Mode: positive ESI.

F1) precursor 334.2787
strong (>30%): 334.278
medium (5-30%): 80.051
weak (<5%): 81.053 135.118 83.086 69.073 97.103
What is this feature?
Fragments with one fitting formula: 83.086 C6H11+. Formula: undetermined. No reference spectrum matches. It comes off at 311 s.

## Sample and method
Sample origin: Homo sapiens
Mass spectrometer: maXis
Preparation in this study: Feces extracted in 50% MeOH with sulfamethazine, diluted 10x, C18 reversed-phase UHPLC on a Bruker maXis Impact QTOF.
Material: feces
Treatment: with buffer
Extract: 50% methanol
Method: C18 RP-UHPLC, Bruker maXis Impact
Clinical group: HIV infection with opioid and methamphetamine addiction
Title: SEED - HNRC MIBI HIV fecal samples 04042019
